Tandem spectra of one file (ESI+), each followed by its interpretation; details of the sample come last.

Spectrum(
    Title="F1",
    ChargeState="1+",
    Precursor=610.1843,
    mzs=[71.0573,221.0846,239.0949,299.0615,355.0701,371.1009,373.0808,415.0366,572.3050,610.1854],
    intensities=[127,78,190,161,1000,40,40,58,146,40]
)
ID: Reads as siloxane background ion. Estimated probability 0.95. Retention 26.3 min.

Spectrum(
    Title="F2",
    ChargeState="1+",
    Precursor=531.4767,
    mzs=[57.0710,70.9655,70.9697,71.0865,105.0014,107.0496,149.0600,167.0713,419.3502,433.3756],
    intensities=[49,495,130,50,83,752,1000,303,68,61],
    annotation=["C4H9+","","","C5H11+","","C7H7O+","C9H9O2+","C9H11O3+","",""]
)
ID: [M+H]+ of C35H62O3; a weak lead is Irganox 1076, CCCCCCCCCCCCCCCCCCOC(=O)CCc1cc(C(C)(C)C)c(O)c(C(C)(C)C)c1 or something close to it. This ion alone may not settle the call. Estimated probability 0.53. Retention 26.3 min.

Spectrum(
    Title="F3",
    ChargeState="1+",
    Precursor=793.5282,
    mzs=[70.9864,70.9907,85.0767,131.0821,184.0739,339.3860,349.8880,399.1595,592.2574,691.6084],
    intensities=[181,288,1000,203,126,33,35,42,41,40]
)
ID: By mass alone: 131.0821 C5H11N2O2+, 85.0767 C4H9N2+. Retention 26.3 min.

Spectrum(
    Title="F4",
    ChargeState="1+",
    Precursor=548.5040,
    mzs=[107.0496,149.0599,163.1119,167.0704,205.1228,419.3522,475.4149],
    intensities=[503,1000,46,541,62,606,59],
    annotation=["C7H7O+","C9H9O2+","C11H15O+","C9H11O3+","C13H17O2+","C27H47O3+","C31H55O3+ (loss of C4H11N)"]
)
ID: Likely Irganox 1076, CCCCCCCCCCCCCCCCCCOC(=O)CCc1cc(C(C)(C)C)c(O)c(C(C)(C)C)c1 or a close isomer (C35H62O3, [M+NH4]+). Likely class: Fatty Acyls. Estimated probability 0.73. Retention 26.3 min.
Candidates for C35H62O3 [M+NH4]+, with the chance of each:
- Irganox 1076, CCCCCCCCCCCCCCCCCCOC(=O)CCc1cc(C(C)(C)C)c(O)c(C(C)(C)C)c1 0.73
- octadecyl 3-(2,3-ditert-butyl-4-hydroxyphenyl)propanoate, CCCCCCCCCCCCCCCCCCOC(=O)CCc1ccc(O)c(C(C)(C)C)c1C(C)(C)C 0.05
- something else 0.22

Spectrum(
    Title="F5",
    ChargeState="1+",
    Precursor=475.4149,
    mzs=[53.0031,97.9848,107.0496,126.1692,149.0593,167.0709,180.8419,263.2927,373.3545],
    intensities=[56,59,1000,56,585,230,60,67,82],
    annotation=["C3HO+","","C7H7O+","","C9H9O2+","C9H11O3+","","",""]
)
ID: [M+H]+ of C31H54O3; a weak lead is octadecyl 3-(3-tert-butyl-4-hydroxyphenyl)propanoate, CCCCCCCCCCCCCCCCCCOC(=O)CCc1ccc(O)c(C(C)(C)C)c1 or something close to it. Likely class: Fatty Acyls. Estimated probability 0.69. Retention 26.4 min.
Candidates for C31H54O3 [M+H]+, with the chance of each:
- octadecyl 3-(3-tert-butyl-4-hydroxyphenyl)propanoate, CCCCCCCCCCCCCCCCCCOC(=O)CCc1ccc(O)c(C(C)(C)C)c1 0.69
- tetradecyl 3-(3,5-ditert-butyl-4-hydroxyphenyl)propanoate, CCCCCCCCCCCCCCOC(=O)CCc1cc(C(C)(C)C)c(O)c(C(C)(C)C)c1 0.04
- something else 0.27

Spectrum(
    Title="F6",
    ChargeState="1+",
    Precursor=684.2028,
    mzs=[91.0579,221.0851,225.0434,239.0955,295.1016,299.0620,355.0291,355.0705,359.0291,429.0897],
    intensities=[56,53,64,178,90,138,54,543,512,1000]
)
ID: Reads as siloxane background ion. Estimated probability 0.95. Retention 26.4 min.

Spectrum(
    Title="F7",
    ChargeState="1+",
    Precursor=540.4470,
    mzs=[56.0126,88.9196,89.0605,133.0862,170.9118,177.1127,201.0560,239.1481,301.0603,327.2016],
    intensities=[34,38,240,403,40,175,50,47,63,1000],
    annotation=["","","","","","","","","","C14H31O8+"]
)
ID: [M+NH4]+ of C28H58O8; a weak lead is CCCCCCCCCCCCCCOCCOCCOCCOCCOCCOCCOCCO or something close to it. Likely class: Organooxygen compounds. Estimated probability 0.58. Retention 26.4 min.
Candidates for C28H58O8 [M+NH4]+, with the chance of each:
- CCCCCCCCCCCCCCOCCOCCOCCOCCOCCOCCOCCO 0.58
- something else 0.42

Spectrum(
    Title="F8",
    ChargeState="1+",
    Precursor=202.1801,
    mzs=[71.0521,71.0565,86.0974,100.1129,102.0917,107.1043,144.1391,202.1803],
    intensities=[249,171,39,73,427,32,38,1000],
    annotation=["","","C5H12N+","C6H14N+","C5H12NO+","","C8H18NO+ (loss of C3H6O)","C11H24NO2+ precursor"]
)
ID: Composition C11H24NO2+; not identified further. Estimated probability 1.00. Retention 26.5 min.
Candidates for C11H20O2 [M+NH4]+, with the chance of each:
- Cyclohexyl isovalerate, CC(C)CC(=O)OC1CCCCC1 0.27
- something else 0.73

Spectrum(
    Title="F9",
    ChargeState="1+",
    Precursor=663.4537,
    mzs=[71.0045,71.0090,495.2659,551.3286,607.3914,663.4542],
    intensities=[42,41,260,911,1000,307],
    annotation=["","","C30H40O4P+","C34H48O4P+","C38H56O4P+ (loss of C4H8)","C42H64O4P+ precursor"]
)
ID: [M+H]+ of C42H63O4P, probably Tris(2,4-di-tert-butylphenyl)phosphate, CC(C)(C)c1ccc(OP(=O)(Oc2ccc(C(C)(C)C)cc2C(C)(C)C)Oc2ccc(C(C)(C)C)cc2C(C)(C)C)c(C(C)(C)C)c1. Likely class: Organic phosphoric acids and derivatives. Estimated probability 0.77. Retention 26.5 min.
Candidates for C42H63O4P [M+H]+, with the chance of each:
- Tris(2,4-di-tert-butylphenyl)phosphate, CC(C)(C)c1ccc(OP(=O)(Oc2ccc(C(C)(C)C)cc2C(C)(C)C)Oc2ccc(C(C)(C)C)cc2C(C)(C)C)c(C(C)(C)C)c1 0.77
- something else 0.23

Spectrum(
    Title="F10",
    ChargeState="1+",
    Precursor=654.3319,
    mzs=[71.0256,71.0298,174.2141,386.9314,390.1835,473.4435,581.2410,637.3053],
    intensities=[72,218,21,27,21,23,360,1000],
    annotation=["","","","","","","","C33H51O8P2+ (loss of NH3)"]
)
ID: [M+NH4]+ of C33H50O8P2; best candidate, uncertain: CC(C)(C)c1ccc(OP2(=O)OCC3(CO2)COP(=O)(Oc2ccc(C(C)(C)C)cc2C(C)(C)C)OC3)c(C(C)(C)C)c1. This scan alone may not settle the call. Estimated probability 0.60. Retention 26.5 min.
Candidates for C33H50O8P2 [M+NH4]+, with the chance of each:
- CC(C)(C)c1ccc(OP2(=O)OCC3(CO2)COP(=O)(Oc2ccc(C(C)(C)C)cc2C(C)(C)C)OC3)c(C(C)(C)C)c1 0.60
- something else 0.40

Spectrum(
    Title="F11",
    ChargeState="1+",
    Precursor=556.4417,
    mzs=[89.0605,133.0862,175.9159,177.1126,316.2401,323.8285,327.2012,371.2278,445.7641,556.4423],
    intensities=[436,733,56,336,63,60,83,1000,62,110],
    annotation=["C4H9O2+","C6H13O3+","","C8H17O4+","","","C14H31O8+","C16H35O9+","","C28H62NO9+ precursor"]
)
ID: Likely Octaethylene glycol monododecyl ether, CCCCCCCCCCCCOCCOCCOCCOCCOCCOCCOCCOCCO or a close isomer (C28H58O9, [M+NH4]+). Likely class: Organooxygen compounds. Estimated probability 0.74. Retention 26.5 min.
Candidates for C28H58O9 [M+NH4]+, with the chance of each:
- Octaethylene glycol monododecyl ether, CCCCCCCCCCCCOCCOCCOCCOCCOCCOCCOCCOCCO 0.74
- something else 0.26

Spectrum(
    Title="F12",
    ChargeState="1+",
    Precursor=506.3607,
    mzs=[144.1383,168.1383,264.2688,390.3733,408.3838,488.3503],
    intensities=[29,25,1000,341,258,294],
    annotation=["","","C18H34N+","","C26H50NO2+ (loss of H3PO4)","C26H51NO5P+ (loss of H2O)"]
)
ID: Probably CerP 26:1;O2, C26H52NO6P, as [M+H]+. Estimated probability 0.80. Retention 26.5 min.

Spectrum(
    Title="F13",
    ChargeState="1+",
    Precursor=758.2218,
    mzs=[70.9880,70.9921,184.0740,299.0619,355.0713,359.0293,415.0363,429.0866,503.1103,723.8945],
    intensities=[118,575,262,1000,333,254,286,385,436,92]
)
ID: Reads as siloxane background ion. Estimated probability 0.95. Retention 26.6 min.

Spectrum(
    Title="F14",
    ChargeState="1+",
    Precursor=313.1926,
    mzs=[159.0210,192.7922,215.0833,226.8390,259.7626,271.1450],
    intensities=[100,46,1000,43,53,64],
    annotation=["C6H8O3P+","","C10H16O3P+ (loss of C7H14)","","",""]
)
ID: C17H30O3P+; most likely C17H29O3P as [M+H]+. No structure assigned. Likely class: Benzene and substituted derivatives. Estimated probability 0.74. Retention 26.7 min.

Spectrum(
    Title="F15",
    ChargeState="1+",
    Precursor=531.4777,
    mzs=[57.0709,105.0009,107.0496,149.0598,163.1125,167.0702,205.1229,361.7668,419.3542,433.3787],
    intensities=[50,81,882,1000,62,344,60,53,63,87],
    annotation=["C4H9+","","C7H7O+","C9H9O2+","C11H15O+","C9H11O3+","C13H17O2+","","C27H47O3+",""]
)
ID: Likely Irganox 1076, CCCCCCCCCCCCCCCCCCOC(=O)CCc1cc(C(C)(C)C)c(O)c(C(C)(C)C)c1 or a close isomer (C35H62O3, [M+H]+). Likely class: Fatty Acyls. Estimated probability 0.75. Retention 26.7 min.
Candidates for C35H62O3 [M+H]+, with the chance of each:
- Irganox 1076, CCCCCCCCCCCCCCCCCCOC(=O)CCc1cc(C(C)(C)C)c(O)c(C(C)(C)C)c1 0.75
- octadecyl 3-[3,5-di(butan-2-yl)-4-hydroxyphenyl]propanoate, CCCCCCCCCCCCCCCCCCOC(=O)CCc1cc(C(C)CC)c(O)c(C(C)CC)c1 0.04
- something else 0.21

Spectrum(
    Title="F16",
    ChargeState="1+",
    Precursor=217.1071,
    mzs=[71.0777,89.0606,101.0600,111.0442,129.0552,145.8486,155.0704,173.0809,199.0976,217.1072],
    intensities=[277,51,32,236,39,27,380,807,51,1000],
    annotation=["","C4H9O2+","","C6H7O2+","C6H9O3+ (loss of C4H8O2)","","C8H11O3+ (loss of C2H6O2)","C8H13O4+ (loss of C2H4O)","C10H15O4+ (loss of H2O)","C10H17O5+ precursor"]
)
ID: [M+H]+ of C10H16O5; best candidate, uncertain: Lactone G (AA-DEG), O=C1CCCCC(=O)OCCOCCO1. This scan alone may not settle the call. Estimated probability 0.58. Retention 26.7 min.
Candidates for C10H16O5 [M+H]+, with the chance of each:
- Lactone G (AA-DEG), O=C1CCCCC(=O)OCCOCCO1 0.58
- something else 0.42

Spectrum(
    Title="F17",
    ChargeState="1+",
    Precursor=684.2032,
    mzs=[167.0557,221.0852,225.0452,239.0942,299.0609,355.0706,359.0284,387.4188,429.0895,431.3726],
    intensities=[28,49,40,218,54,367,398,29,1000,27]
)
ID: Reads as siloxane background ion. Estimated probability 0.95. Retention 26.8 min.

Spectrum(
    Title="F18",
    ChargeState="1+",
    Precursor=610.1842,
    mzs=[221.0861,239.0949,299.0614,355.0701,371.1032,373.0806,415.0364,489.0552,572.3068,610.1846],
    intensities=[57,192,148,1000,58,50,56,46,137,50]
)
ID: Reads as siloxane background ion. Estimated probability 0.95. Retention 26.8 min.

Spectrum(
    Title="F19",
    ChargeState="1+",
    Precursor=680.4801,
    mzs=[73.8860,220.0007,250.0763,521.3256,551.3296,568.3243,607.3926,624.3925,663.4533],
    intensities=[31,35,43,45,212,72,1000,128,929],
    annotation=["","","","","C34H48O4P+","","C38H56O4P+ (loss of C4H11N)","","C42H64O4P+ (loss of NH3)"]
)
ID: [M+NH4]+ of C42H63O4P; best candidate, uncertain: Tris(2,4-di-tert-butylphenyl)phosphate, CC(C)(C)c1ccc(OP(=O)(Oc2ccc(C(C)(C)C)cc2C(C)(C)C)Oc2ccc(C(C)(C)C)cc2C(C)(C)C)c(C(C)(C)C)c1. This scan alone may not settle the call. Estimated probability 0.69. Retention 26.8 min.
Candidates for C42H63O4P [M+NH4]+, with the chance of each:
- Tris(2,4-di-tert-butylphenyl)phosphate, CC(C)(C)c1ccc(OP(=O)(Oc2ccc(C(C)(C)C)cc2C(C)(C)C)Oc2ccc(C(C)(C)C)cc2C(C)(C)C)c(C(C)(C)C)c1 0.69
- something else 0.31

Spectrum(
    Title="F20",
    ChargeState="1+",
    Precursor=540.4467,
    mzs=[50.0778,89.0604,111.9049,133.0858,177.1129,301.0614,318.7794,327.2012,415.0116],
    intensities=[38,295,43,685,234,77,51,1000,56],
    annotation=["","","","","","","","C14H31O8+",""]
)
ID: [M+NH4]+ of C28H58O8; a weak lead is CCCCCCCCCCCCCCOCCOCCOCCOCCOCCOCCOCCO or something close to it. Likely class: Organooxygen compounds. Estimated probability 0.59. Retention 26.8 min.
Candidates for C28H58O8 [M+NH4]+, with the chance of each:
- CCCCCCCCCCCCCCOCCOCCOCCOCCOCCOCCOCCO 0.59
- something else 0.41

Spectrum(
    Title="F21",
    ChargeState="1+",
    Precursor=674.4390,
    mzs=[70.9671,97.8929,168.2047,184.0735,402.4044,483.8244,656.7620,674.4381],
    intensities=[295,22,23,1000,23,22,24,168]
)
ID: Probably PS 29:1, C35H66NO10P, as [M+H-H2O]+. Estimated probability 0.71. Retention 26.9 min.

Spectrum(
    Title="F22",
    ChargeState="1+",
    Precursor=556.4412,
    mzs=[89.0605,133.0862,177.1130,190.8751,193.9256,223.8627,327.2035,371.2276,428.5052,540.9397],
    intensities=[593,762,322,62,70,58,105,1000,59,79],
    annotation=["C4H9O2+","C6H13O3+","C8H17O4+","","","","","C16H35O9+","",""]
)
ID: Likely Octaethylene glycol monododecyl ether, CCCCCCCCCCCCOCCOCCOCCOCCOCCOCCOCCOCCO or a close isomer (C28H58O9, [M+NH4]+). Likely class: Organooxygen compounds. Estimated probability 0.74. Retention 26.9 min.
Candidates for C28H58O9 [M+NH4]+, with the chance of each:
- Octaethylene glycol monododecyl ether, CCCCCCCCCCCCOCCOCCOCCOCCOCCOCCOCCOCCO 0.74
- something else 0.26

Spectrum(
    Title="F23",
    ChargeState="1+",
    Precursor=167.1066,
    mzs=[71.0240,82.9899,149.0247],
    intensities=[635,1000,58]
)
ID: Tentative composition C10H15O2+. Some main peaks are unassigned, so the spectrum may be mixed. Retention 26.9 min.

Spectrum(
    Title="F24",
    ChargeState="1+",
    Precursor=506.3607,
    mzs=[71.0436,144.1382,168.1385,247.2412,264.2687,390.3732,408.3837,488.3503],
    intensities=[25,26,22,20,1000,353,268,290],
    annotation=["","","","","C18H34N+","","C26H50NO2+ (loss of H3PO4)","C26H51NO5P+ (loss of H2O)"]
)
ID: Probably CerP 26:1;O2, C26H52NO6P, as [M+H]+. Estimated probability 0.79. Retention 26.9 min.

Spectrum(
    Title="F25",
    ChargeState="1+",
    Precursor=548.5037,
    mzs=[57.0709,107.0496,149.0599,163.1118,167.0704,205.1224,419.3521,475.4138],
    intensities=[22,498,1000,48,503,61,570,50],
    annotation=["","C7H7O+","C9H9O2+","C11H15O+","C9H11O3+","C13H17O2+","C27H47O3+",""]
)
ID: Likely Irganox 1076, CCCCCCCCCCCCCCCCCCOC(=O)CCc1cc(C(C)(C)C)c(O)c(C(C)(C)C)c1 or a close isomer (C35H62O3, [M+NH4]+). Likely class: Fatty Acyls. Estimated probability 0.73. Retention 26.9 min.
Candidates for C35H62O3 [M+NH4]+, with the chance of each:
- Irganox 1076, CCCCCCCCCCCCCCCCCCOC(=O)CCc1cc(C(C)(C)C)c(O)c(C(C)(C)C)c1 0.73
- octadecyl 3-(2,3-ditert-butyl-4-hydroxyphenyl)propanoate, CCCCCCCCCCCCCCCCCCOC(=O)CCc1ccc(O)c(C(C)(C)C)c1C(C)(C)C 0.05
- something else 0.22

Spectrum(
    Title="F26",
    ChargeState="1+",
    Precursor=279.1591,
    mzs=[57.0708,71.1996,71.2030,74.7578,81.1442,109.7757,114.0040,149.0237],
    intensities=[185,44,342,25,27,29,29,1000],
    annotation=["C4H9+","","","","","","","C8H5O3+"]
)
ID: [M+H]+ of C16H22O4; a weak lead is Dibutyl phthalate, CCCCOC(=O)c1ccccc1C(=O)OCCCC or something close to it. Likely class: Benzene and substituted derivatives. Estimated probability 0.61. Retention 27.0 min.
Candidates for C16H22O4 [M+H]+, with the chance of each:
- Dibutyl phthalate, CCCCOC(=O)c1ccccc1C(=O)OCCCC 0.41
- Diisobutyl phthalate, CC(C)COC(=O)c1ccccc1C(=O)OCC(C)C 0.10
- MEHP, CCCCC(CC)COC(=O)c1ccccc1C(=O)O 0.07
- Octyl hydrogen phthalate, CCCCCCCCOC(=O)c1ccccc1C(=O)O 0.06
- something else 0.36

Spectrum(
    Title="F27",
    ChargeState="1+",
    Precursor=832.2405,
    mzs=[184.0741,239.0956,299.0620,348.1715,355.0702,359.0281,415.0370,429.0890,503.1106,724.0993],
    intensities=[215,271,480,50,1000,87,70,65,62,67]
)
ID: Reads as siloxane background ion. Estimated probability 0.95. Retention 27.0 min.

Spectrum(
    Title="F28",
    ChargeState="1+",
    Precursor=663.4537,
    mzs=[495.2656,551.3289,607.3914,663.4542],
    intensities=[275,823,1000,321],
    annotation=["C30H40O4P+","C34H48O4P+","C38H56O4P+ (loss of C4H8)","C42H64O4P+ precursor"]
)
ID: [M+H]+ of C42H63O4P, probably Tris(2,4-di-tert-butylphenyl)phosphate, CC(C)(C)c1ccc(OP(=O)(Oc2ccc(C(C)(C)C)cc2C(C)(C)C)Oc2ccc(C(C)(C)C)cc2C(C)(C)C)c(C(C)(C)C)c1. Likely class: Organic phosphoric acids and derivatives. Estimated probability 0.78. Retention 27.0 min.
Candidates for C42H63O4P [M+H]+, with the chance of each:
- Tris(2,4-di-tert-butylphenyl)phosphate, CC(C)(C)c1ccc(OP(=O)(Oc2ccc(C(C)(C)C)cc2C(C)(C)C)Oc2ccc(C(C)(C)C)cc2C(C)(C)C)c(C(C)(C)C)c1 0.78
- something else 0.22

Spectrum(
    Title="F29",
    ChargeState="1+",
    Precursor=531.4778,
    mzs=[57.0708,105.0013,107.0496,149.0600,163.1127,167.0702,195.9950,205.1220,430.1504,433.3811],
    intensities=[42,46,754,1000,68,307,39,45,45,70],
    annotation=["C4H9+","","C7H7O+","C9H9O2+","C11H15O+","C9H11O3+","","C13H17O2+","",""]
)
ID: Likely Irganox 1076, CCCCCCCCCCCCCCCCCCOC(=O)CCc1cc(C(C)(C)C)c(O)c(C(C)(C)C)c1 or a close isomer (C35H62O3, [M+H]+). Likely class: Fatty Acyls. Estimated probability 0.75. Retention 27.0 min.
Candidates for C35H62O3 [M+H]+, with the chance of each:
- Irganox 1076, CCCCCCCCCCCCCCCCCCOC(=O)CCc1cc(C(C)(C)C)c(O)c(C(C)(C)C)c1 0.75
- octadecyl 3-[3,5-di(butan-2-yl)-4-hydroxyphenyl]propanoate, CCCCCCCCCCCCCCCCCCOC(=O)CCc1cc(C(C)CC)c(O)c(C(C)CC)c1 0.04
- something else 0.21

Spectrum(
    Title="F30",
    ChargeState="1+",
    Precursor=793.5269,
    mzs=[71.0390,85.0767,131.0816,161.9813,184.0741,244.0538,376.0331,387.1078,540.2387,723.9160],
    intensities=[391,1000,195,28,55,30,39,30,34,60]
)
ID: By mass alone: 131.0816 C5H11N2O2+, 85.0767 C4H9N2+. Retention 27.0 min.

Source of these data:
Mass spectrometer: Q Exactive
Sample metadata: method: reverse phase LC, Q Exactive, positive mode; run type: standard; material: lipid standard mix
Data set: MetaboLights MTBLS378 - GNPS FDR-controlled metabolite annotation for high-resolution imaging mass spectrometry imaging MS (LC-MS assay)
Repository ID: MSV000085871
